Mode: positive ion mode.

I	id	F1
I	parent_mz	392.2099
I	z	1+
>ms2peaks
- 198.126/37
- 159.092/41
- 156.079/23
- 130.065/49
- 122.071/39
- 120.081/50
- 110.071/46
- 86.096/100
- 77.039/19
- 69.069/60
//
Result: [M+H]+ of C22H25N5O2; probably Roquefortine D, C=CC(C)(C)C12CC3C(=O)NC(Cc4cnc[nH]4)C(=O)N3C1Nc1ccccc12 or a near isomer. Class: Indoles and derivatives. It comes off at 4.2 min.
Annotated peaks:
69.069 C5H9+
77.039 C6H5+
86.096 C5H12N+
110.071 C5H8N3+
120.081 C8H10N+
122.071 C6H8N3+
130.065 C9H8N+
159.092 C10H11N2+
198.126 C14H16N+
Possible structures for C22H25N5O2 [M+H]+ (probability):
Roquefortine D, C=CC(C)(C)C12CC3C(=O)NC(Cc4cnc[nH]4)C(=O)N3C1Nc1ccccc12 79%
other 21%

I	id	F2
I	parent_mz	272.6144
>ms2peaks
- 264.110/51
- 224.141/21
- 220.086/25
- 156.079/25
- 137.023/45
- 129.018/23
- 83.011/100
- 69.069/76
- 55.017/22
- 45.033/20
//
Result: Small ions: 69.069 C5H9+, 55.017 C3H3O+, 45.033 C2H5O+. It comes off at 4.1 min.

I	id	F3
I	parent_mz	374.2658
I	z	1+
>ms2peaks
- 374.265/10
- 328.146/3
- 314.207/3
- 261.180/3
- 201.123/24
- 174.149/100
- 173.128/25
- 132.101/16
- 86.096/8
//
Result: Likely formula C18H35N3O5 ([M+H]+, ion C18H36N3O5+). A better scan would help confirm this. It comes off at 4.1 min.
Annotated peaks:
86.096 C5H12N+
132.101 C6H14NO2+
173.128 C8H17N2O2+
174.149 C9H20NO2+
201.123 C9H17N2O3+
374.265 C18H36N3O5+ (precursor)

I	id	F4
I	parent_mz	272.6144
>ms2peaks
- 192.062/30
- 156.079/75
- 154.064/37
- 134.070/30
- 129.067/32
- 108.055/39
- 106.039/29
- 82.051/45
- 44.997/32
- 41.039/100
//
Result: Small ions: 41.039 C3H5+. It comes off at 4.1 min.

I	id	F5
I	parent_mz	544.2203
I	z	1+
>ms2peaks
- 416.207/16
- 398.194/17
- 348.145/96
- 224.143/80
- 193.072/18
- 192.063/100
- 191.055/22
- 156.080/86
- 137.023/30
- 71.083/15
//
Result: Small ions: 156.080 C11H10N+. It comes off at 4.1 min.

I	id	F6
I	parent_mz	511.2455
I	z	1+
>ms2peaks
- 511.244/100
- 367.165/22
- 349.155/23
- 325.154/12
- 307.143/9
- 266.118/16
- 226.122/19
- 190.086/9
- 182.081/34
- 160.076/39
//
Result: Candidate ion formulas, none certain: C28H35N2O7+ (score 0.18, explains 97%). It comes off at 4.1 min.

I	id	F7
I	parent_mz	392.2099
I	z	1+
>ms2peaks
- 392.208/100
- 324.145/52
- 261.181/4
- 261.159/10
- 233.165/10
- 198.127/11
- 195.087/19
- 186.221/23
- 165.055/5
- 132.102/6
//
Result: [M+H]+ of C22H25N5O2; probably Roquefortine D, C=CC(C)(C)C12CC3C(=O)NC(Cc4cnc[nH]4)C(=O)N3C1Nc1ccccc12 or a near isomer. It comes off at 4.2 min.
Annotated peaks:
132.102 C6H14NO2+
195.087 C8H11N4O2+
198.127 C14H16N+
233.165 C14H21N2O+
261.159 C15H21N2O2+
324.145 C17H18N5O2+ (loss of C5H8)
392.208 C22H26N5O2+ (precursor)
Possible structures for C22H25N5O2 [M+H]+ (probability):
Roquefortine D, C=CC(C)(C)C12CC3C(=O)NC(Cc4cnc[nH]4)C(=O)N3C1Nc1ccccc12 82%
other 18%

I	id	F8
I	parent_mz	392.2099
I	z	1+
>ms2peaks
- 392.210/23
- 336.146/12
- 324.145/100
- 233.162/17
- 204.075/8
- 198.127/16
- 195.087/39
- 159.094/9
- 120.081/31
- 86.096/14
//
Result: [M+H]+ of C22H25N5O2; probably Roquefortine D, C=CC(C)(C)C12CC3C(=O)NC(Cc4cnc[nH]4)C(=O)N3C1Nc1ccccc12 or a near isomer. Class: Indoles and derivatives. It comes off at 4.2 min.
Annotated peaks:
86.096 C5H12N+
120.081 C8H10N+
195.087 C8H11N4O2+
198.127 C14H16N+
233.162 C12H19N5+•
324.145 C17H18N5O2+ (loss of C5H8)
336.146 C18H18N5O2+ (loss of C4H8)
392.210 C22H26N5O2+ (precursor)
Possible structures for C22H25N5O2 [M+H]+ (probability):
Roquefortine D, C=CC(C)(C)C12CC3C(=O)NC(Cc4cnc[nH]4)C(=O)N3C1Nc1ccccc12 83%
CC(C)=CCC12CC3C(=O)NC(Cc4cnc[nH]4)C(=O)N3C1Nc1ccccc12 3%
C=CC(C)(C)C12CC3C(=O)NC(CC4C=NC=N4)C(=O)N3C1Nc1ccccc12 3%
other 11%

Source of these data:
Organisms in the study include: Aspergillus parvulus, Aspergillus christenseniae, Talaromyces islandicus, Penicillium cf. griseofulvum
Instrument: 6545 Q-TOF LC/MS
Study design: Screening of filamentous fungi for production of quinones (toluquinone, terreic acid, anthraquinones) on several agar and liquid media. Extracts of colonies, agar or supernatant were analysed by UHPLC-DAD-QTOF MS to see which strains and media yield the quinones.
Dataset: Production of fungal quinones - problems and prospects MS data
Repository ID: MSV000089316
